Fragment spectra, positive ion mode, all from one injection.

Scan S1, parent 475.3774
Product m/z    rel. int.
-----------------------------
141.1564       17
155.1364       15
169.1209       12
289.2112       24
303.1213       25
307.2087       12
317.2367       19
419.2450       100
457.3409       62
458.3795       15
Ion formula probably C30H51O4+. A better scan would help confirm this. Much of the strong signal is not assigned to this ion. Elutes at 76.2 min.

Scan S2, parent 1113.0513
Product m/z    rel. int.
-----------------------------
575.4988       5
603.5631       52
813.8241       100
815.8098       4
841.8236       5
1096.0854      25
Ion formula probably C72H138NO6+. Elutes at 75.5 min.

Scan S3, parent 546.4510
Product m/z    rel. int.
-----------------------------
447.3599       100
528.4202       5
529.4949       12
Ion formula probably C34H60NO4+. Elutes at 75.7 min.

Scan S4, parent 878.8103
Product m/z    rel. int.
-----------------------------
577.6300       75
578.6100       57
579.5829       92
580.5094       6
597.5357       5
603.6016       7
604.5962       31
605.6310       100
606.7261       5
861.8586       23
Ion formula probably C55H106NO6+. What was isolated is the M+2 isotope of that ion. Elutes at 76.6 min.

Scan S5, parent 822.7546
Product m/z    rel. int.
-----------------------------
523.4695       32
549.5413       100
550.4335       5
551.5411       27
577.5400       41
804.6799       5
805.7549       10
Ion formula probably C51H100NO6+. Elutes at 75.8 min.

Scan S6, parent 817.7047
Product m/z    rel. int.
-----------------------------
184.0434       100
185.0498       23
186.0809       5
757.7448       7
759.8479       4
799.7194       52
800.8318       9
Ion formula probably C47H96N2O6P+. What was isolated is the M+2 isotope of that ion. (p = 0.77). Elutes at 75.8 min.

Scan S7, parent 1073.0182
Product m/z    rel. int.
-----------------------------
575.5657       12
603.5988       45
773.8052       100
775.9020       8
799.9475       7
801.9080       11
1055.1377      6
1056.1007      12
Ion formula C69H134NO6+; adduct and structure open. A better scan would help confirm this. Elutes at 75.4 min.

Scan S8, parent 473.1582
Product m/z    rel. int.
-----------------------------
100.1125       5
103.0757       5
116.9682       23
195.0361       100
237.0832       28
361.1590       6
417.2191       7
Fragments with one fitting formula: 103.0757 C5H11O2+, 100.1125 C6H14N+. No confident formula. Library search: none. Elutes at 76.2 min.

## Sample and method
Organism or sample type: Mus musculus
Acquired on: LTQ Orbitrap Velos Pro
Material: lung
Time: 1 days
Method: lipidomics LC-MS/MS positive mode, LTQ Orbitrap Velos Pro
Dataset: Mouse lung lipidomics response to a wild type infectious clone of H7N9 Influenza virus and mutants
Tags: omics, lipidomics, H7N9
Repository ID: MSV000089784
